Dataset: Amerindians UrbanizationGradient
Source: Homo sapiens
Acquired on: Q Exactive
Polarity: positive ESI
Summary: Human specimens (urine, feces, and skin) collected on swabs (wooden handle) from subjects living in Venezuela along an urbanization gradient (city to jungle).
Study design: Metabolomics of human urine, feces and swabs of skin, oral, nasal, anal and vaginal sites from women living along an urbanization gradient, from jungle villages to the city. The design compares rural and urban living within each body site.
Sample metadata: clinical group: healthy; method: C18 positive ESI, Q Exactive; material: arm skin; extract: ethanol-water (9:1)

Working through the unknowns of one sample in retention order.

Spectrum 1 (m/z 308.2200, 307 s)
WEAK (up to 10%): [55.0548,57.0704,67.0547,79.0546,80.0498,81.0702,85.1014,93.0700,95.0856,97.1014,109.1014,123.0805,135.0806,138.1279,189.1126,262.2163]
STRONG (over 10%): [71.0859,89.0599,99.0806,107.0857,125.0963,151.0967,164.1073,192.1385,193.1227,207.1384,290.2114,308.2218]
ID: Composition C16H31NNaO3+; not identified further. Another ion of the same compound would help confirm this.

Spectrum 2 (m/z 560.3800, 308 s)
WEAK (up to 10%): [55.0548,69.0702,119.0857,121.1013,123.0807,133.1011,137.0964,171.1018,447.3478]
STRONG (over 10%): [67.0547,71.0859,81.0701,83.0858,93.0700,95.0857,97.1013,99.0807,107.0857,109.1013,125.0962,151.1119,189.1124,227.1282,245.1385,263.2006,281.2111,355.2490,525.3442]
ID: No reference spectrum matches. Candidate ion formulas, none certain: C29H54NO9+ (score 0.79, explains 100%). Under C29H54NO9+: fragment formulas: 525.3442 C29H49O8+, 447.3478 C28H47O4+, 355.2490 C20H35O5+, 281.2111 C17H29O3+, 263.2006 C17H27O2+, 245.1385 C12H21O5+, 227.1282 C12H19O4+, 189.1124 C9H17O4+, 171.1018 C9H15O3+, 151.1119 C10H15O+, 137.0964 C9H13O+, 133.1011 C10H13+, 125.0962 C8H13O+, 123.0807 C8H11O+, 121.1013 C9H13+, 119.0857 C9H11+, 109.1013 C8H13+, 107.0857 C8H11+, 99.0807 C6H11O+, 97.1013 C7H13+, 95.0857 C7H11+, 93.0700 C7H9+, 83.0858 C6H11+, 81.0701 C6H9+, 71.0859 C5H11+, 69.0702 C5H9+, 67.0547 C5H7+, 55.0548 C4H7+. Precursor loses H2O + NH3 to 525.3442.

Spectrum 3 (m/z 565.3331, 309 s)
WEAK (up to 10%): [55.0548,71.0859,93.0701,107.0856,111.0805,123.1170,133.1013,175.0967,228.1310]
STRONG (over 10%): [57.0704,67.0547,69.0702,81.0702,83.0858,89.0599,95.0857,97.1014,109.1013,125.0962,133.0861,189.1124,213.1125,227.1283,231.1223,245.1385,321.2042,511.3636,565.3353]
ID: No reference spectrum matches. Candidate ion formulas, none certain: C26H49N2O11+ (score 0.35, explains 91%). Small ions: 133.1013 C10H13+, 133.0861 C6H13O3+, 125.0962 C8H13O+, 123.1170 C9H15+, 111.0805 C7H11O+, 109.1013 C8H13+, 107.0856 C8H11+, 97.1014 C7H13+, 95.0857 C7H11+, 93.0701 C7H9+, 89.0599 C4H9O2+, 83.0858 C6H11+, 81.0702 C6H9+, 71.0859 C5H11+, 69.0702 C5H9+, 67.0547 C5H7+, 57.0704 C4H9+, 55.0548 C4H7+. Possible markers: 133.0861 (polyethylene glycol unit), 89.0599 (polyethylene glycol unit).

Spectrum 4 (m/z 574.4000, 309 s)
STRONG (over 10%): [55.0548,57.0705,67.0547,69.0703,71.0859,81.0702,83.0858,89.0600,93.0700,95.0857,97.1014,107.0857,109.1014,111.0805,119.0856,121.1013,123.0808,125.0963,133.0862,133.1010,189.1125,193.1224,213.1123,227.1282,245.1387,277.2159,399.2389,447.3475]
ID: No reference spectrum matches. No formula scored well. Small ions: 133.1010 C10H13+, 133.0862 C6H13O3+, 125.0963 C8H13O+, 123.0808 C8H11O+, 121.1013 C9H13+, 119.0856 C9H11+, 111.0805 C7H11O+, 109.1014 C8H13+, 107.0857 C8H11+, 97.1014 C7H13+, 95.0857 C7H11+, 93.0700 C7H9+, 89.0600 C4H9O2+, 83.0858 C6H11+, 81.0702 C6H9+, 71.0859 C5H11+, 69.0703 C5H9+, 67.0547 C5H7+, 57.0705 C4H9+, 55.0548 C4H7+. Possible markers: 133.0862 (polyethylene glycol unit), 89.0600 (polyethylene glycol unit).

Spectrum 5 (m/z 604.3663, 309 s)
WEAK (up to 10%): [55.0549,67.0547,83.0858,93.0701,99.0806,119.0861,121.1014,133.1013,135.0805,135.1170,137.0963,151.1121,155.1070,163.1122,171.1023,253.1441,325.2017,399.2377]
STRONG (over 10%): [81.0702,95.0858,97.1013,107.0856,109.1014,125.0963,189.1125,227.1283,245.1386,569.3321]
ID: Best ion formula, uncertain: C30H54NO11+.
Peak assignments: 569.3321: C30H49O10+; 399.2377: C21H35O7+; 325.2017: C18H29O5+; 253.1441: C14H21O4+; 245.1386: C12H21O5+; 227.1283: C12H19O4+; 189.1125: C9H17O4+; 171.1023: C9H15O3+; 163.1122: C11H15O+; 155.1070: C9H15O2+; 151.1121: C10H15O+; 137.0963: C9H13O+; 135.1170: C10H15+; 135.0805: C9H11O+; 133.1013: C10H13+; 125.0963: C8H13O+; 121.1014: C9H13+; 119.0861: C9H11+; 109.1014: C8H13+; 107.0856: C8H11+; 99.0806: C6H11O+; 97.1013: C7H13+; 95.0858: C7H11+; 93.0701: C7H9+; 83.0858: C6H11+; 81.0702: C6H9+; 67.0547: C5H7+; 55.0549: C4H7+

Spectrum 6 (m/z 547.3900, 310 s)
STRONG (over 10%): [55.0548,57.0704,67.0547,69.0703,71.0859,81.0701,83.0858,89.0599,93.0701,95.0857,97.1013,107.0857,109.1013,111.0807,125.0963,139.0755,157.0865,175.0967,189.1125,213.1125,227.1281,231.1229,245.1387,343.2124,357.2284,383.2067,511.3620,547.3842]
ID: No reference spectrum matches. No formula scored well. Small ions: 157.0865 C8H13O3+, 125.0963 C8H13O+, 111.0807 C7H11O+, 109.1013 C8H13+, 107.0857 C8H11+, 97.1013 C7H13+, 95.0857 C7H11+, 93.0701 C7H9+, 89.0599 C4H9O2+, 83.0858 C6H11+, 81.0701 C6H9+, 71.0859 C5H11+, 69.0703 C5H9+, 67.0547 C5H7+, 57.0704 C4H9+, 55.0548 C4H7+. Possible markers: 89.0599 (polyethylene glycol unit).

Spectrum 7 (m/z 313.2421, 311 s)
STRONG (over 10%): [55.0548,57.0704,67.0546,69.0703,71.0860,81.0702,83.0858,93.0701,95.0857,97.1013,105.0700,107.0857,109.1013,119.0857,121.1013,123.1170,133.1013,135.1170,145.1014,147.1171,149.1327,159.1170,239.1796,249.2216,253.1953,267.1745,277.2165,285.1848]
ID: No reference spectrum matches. No formula scored well. Small ions: 149.1327 C11H17+, 135.1170 C10H15+, 123.1170 C9H15+, 121.1013 C9H13+, 109.1013 C8H13+, 107.0857 C8H11+, 105.0700 C8H9+, 97.1013 C7H13+, 95.0857 C7H11+, 93.0701 C7H9+, 83.0858 C6H11+, 81.0702 C6H9+, 71.0860 C5H11+, 69.0703 C5H9+, 67.0546 C5H7+, 57.0704 C4H9+, 55.0548 C4H7+.

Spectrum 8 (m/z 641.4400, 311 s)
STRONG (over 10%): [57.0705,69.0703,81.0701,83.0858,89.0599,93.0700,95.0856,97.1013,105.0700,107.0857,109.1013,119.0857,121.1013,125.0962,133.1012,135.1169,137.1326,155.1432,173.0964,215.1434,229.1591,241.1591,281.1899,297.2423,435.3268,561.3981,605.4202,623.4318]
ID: Best ion formula, uncertain: C39H61O7+. Another ion of the same compound would help confirm this.
Peak assignments: 623.4318: C39H59O6+; 605.4202: C39H57O5+; 435.3268: C30H43O2+; 297.2423: C18H33O3+; 281.1899: C20H25O+; 241.1591: C17H21O+; 229.1591: C16H21O+; 215.1434: C15H19O+; 173.0964: C12H13O+; 155.1432: C10H19O+; 137.1326: C10H17+; 135.1169: C10H15+; 133.1012: C10H13+; 125.0962: C8H13O+; 121.1013: C9H13+; 119.0857: C9H11+; 109.1013: C8H13+; 107.0857: C8H11+; 105.0700: C8H9+; 97.1013: C7H13+; 95.0856: C7H11+; 93.0700: C7H9+; 83.0858: C6H11+; 81.0701: C6H9+; 69.0703: C5H9+; 57.0705: C4H9+

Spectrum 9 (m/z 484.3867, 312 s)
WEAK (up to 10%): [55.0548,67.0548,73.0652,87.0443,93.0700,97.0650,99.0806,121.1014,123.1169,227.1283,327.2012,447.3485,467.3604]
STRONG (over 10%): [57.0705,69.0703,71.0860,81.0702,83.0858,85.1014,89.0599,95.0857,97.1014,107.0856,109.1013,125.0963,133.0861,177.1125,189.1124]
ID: [M+NH4]+ of C24H50O8; a weak lead is CCCCCCCCCCOCCOCCOCCOCCOCCOCCOCCO or something close to it. Class: Organooxygen compounds. This scan alone may not settle the call.
Structure candidates for C24H50O8 [M+NH4]+, most likely first: CCCCCCCCCCOCCOCCOCCOCCOCCOCCOCCO, p=50%; other, p=50%
Peak assignments: 467.3604: C24H51O8+; 327.2012: C14H31O8+; 227.1283: C12H19O4+; 189.1124: C9H17O4+; 177.1125: C8H17O4+; 133.0861: C6H13O3+; 125.0963: C8H13O+; 123.1169: C9H15+; 121.1014: C9H13+; 109.1013: C8H13+; 107.0856: C8H11+; 99.0806: C6H11O+; 97.1014: C7H13+; 97.0650: C6H9O+; 95.0857: C7H11+; 93.0700: C7H9+; 89.0599: C4H9O2+; 87.0443: C4H7O2+; 85.1014: C6H13+; 83.0858: C6H11+; 81.0702: C6H9+; 73.0652: C4H9O+; 71.0860: C5H11+; 69.0703: C5H9+; 67.0548: C5H7+; 57.0705: C4H9+; 55.0548: C4H7+

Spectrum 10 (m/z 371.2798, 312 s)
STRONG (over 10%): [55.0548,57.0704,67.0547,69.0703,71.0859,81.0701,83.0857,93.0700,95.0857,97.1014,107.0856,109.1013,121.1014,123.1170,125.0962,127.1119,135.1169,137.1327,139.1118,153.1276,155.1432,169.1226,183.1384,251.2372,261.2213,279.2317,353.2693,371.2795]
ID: A weak lead: MG 18:2;O, C21H38O5, [M+H]+.
Peak assignments: 371.2795: precursor; 353.2693: C21H37O4+; 279.2317: C18H31O2+; 261.2213: C18H29O+; 251.2372: C17H31O+; 183.1384: C11H19O2+; 169.1226: C10H17O2+; 155.1432: C10H19O+; 153.1276: C10H17O+; 139.1118: C9H15O+; 137.1327: C10H17+; 135.1169: C10H15+; 127.1119: C8H15O+; 125.0962: C8H13O+; 123.1170: C9H15+; 121.1014: C9H13+; 109.1013: C8H13+; 107.0856: C8H11+; 97.1014: C7H13+; 95.0857: C7H11+; 93.0700: C7H9+; 83.0857: C6H11+; 81.0701: C6H9+; 71.0859: C5H11+; 69.0703: C5H9+; 67.0547: C5H7+; 57.0704: C4H9+; 55.0548: C4H7+

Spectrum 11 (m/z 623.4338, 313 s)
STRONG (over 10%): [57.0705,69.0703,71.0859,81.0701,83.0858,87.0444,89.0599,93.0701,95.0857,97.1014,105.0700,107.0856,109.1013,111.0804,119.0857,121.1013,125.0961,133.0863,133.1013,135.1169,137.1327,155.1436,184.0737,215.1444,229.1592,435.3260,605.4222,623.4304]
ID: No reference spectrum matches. No formula scored well. Precursor loses H2O to 605.4222. Small ions: 155.1436 C10H19O+, 137.1327 C10H17+, 135.1169 C10H15+, 133.1013 C10H13+, 133.0863 C6H13O3+, 125.0961 C8H13O+, 121.1013 C9H13+, 119.0857 C9H11+, 111.0804 C7H11O+, 109.1013 C8H13+, 107.0856 C8H11+, 105.0700 C8H9+, 97.1014 C7H13+, 95.0857 C7H11+, 93.0701 C7H9+, 89.0599 C4H9O2+, 87.0444 C4H7O2+, 83.0858 C6H11+, 81.0701 C6H9+, 71.0859 C5H11+, 69.0703 C5H9+, 57.0705 C4H9+. Possible markers: 133.0863 (polyethylene glycol unit), 89.0599 (polyethylene glycol unit).

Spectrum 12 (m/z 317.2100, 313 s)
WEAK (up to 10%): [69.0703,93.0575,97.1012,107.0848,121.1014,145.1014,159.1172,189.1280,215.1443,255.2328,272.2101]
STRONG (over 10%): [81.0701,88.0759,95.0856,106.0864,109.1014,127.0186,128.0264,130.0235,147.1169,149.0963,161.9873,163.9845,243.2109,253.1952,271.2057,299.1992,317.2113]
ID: C20H29O3+; most likely C20H28O3 as [M+H]+. No structure assigned. Class: Prenol lipids.
Peak assignments: 317.2113: precursor; 271.2057: C19H27O+; 253.1952: C19H25+; 243.2109: C18H27+; 215.1443: C15H19O+; 189.1280: C13H17O+; 159.1172: C12H15+; 149.0963: C10H13O+; 147.1169: C11H15+; 145.1014: C11H13+; 121.1014: C9H13+; 109.1014: C8H13+; 107.0848: C8H11+; 97.1012: C7H13+; 95.0856: C7H11+; 81.0701: C6H9+; 69.0703: C5H9+

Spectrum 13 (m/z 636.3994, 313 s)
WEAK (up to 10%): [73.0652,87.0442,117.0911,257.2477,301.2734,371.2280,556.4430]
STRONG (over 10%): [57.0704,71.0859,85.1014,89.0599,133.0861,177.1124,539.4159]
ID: C28H62NO12S+; most likely C28H58O12S as [M+NH4]+. No structure assigned. Class: Organic sulfuric acids and derivatives.
Structure candidates for C28H58O12S [M+NH4]+, most likely first: CCCCCCCCCCCCOCCOCCOCCOCCOCCOCCOCCOCCOS(=O)(=O)O, p=50%; other, p=50%
Peak assignments: 539.4159: C28H59O9+; 371.2280: C16H35O9+; 301.2734: C18H37O3+; 257.2477: C16H33O2+; 177.1124: C8H17O4+; 133.0861: C6H13O3+; 117.0911: C6H13O2+; 89.0599: C4H9O2+; 87.0442: C4H7O2+; 85.1014: C6H13+; 73.0652: C4H9O+; 71.0859: C5H11+; 57.0704: C4H9+

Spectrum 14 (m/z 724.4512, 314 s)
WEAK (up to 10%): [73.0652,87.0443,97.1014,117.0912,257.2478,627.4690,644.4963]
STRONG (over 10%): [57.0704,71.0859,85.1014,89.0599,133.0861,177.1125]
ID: [M+NH4]+ of C32H66O14S; a weak lead is CCCCCCCCCCCCOCCOCCOCCOCCOCCOCCOCCOCCOCCOCCOS(=O)(=O)O or something close to it. Class: Organic sulfuric acids and derivatives.
Structure candidates for C32H66O14S [M+NH4]+, most likely first: CCCCCCCCCCCCOCCOCCOCCOCCOCCOCCOCCOCCOCCOCCOS(=O)(=O)O, p=61%; other, p=39%
Peak assignments: 627.4690: C32H67O11+; 257.2478: C16H33O2+; 177.1125: C8H17O4+; 133.0861: C6H13O3+; 117.0912: C6H13O2+; 97.1014: C7H13+; 89.0599: C4H9O2+; 87.0443: C4H7O2+; 85.1014: C6H13+; 73.0652: C4H9O+; 71.0859: C5H11+; 57.0704: C4H9+

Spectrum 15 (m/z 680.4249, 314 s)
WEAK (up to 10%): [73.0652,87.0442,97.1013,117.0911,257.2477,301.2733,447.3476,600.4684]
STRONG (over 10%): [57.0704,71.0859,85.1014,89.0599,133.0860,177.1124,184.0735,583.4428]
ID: [M+NH4]+ of C30H62O13S; a weak lead is CCCCCCCCCCCCOCCOCCOCCOCCOCCOCCOCCOCCOCCOS(=O)(=O)O or something close to it. Class: Organic sulfuric acids and derivatives.
Structure candidates for C30H62O13S [M+NH4]+, most likely first: CCCCCCCCCCCCOCCOCCOCCOCCOCCOCCOCCOCCOCCOS(=O)(=O)O, p=56%; other, p=44%
Peak assignments: 583.4428: C30H63O10+; 301.2733: C18H37O3+; 257.2477: C16H33O2+; 184.0735: C9H12O4+•; 177.1124: C8H17O4+; 133.0860: C6H13O3+; 117.0911: C6H13O2+; 97.1013: C7H13+; 89.0599: C4H9O2+; 87.0442: C4H7O2+; 85.1014: C6H13+; 73.0652: C4H9O+; 71.0859: C5H11+; 57.0704: C4H9+

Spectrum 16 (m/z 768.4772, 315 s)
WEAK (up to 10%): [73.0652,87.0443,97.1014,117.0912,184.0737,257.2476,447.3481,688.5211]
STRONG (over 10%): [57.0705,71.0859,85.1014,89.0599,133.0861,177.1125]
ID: Best ion formula, uncertain: C34H74NO15S+.
Structure candidates for C34H70O15S [M+NH4]+, most likely first: CCCCCCCCCCCCOCCOCCOCCOCCOCCOCCOCCOCCOCCOCCOCCOS(=O)(=O)O, p=49%; other, p=51%
Peak assignments: 257.2476: C16H33O2+; 177.1125: C8H17O4+; 133.0861: C6H13O3+; 117.0912: C6H13O2+; 97.1014: C7H13+; 89.0599: C4H9O2+; 87.0443: C4H7O2+; 85.1014: C6H13+; 73.0652: C4H9O+; 71.0859: C5H11+; 57.0705: C4H9+

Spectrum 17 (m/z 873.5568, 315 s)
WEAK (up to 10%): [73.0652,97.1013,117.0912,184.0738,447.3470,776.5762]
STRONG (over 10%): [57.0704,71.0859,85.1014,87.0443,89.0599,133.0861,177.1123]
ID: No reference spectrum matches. No formula scored well. Small ions: 133.0861 C6H13O3+, 117.0912 C6H13O2+, 89.0599 C4H9O2+, 87.0443 C4H7O2+, 85.1014 C6H13+, 73.0652 C4H9O+, 71.0859 C5H11+, 57.0704 C4H9+. Possible markers: 133.0861 (polyethylene glycol unit), 89.0599 (polyethylene glycol unit).

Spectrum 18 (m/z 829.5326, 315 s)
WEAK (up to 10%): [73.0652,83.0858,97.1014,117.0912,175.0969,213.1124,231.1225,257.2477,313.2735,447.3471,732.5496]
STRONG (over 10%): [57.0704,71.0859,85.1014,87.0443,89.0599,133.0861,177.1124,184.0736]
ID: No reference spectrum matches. No formula scored well. Small ions: 133.0861 C6H13O3+, 117.0912 C6H13O2+, 89.0599 C4H9O2+, 87.0443 C4H7O2+, 85.1014 C6H13+, 73.0652 C4H9O+, 71.0859 C5H11+, 57.0704 C4H9+. Possible markers: 133.0861 (polyethylene glycol unit), 89.0599 (polyethylene glycol unit).

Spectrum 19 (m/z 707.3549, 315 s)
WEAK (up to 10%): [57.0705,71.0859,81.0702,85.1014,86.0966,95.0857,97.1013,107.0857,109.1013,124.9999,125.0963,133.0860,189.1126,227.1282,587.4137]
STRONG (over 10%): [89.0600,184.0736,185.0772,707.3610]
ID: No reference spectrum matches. Candidate ion formulas, none certain: C39H51N2O10+ (score 0.21, explains 92%). Small ions: 133.0860 C6H13O3+, 125.0963 C8H13O+, 107.0857 C8H11+, 97.1013 C7H13+, 95.0857 C7H11+, 89.0600 C4H9O2+, 86.0966 C5H12N+, 71.0859 C5H11+, 57.0705 C4H9+.
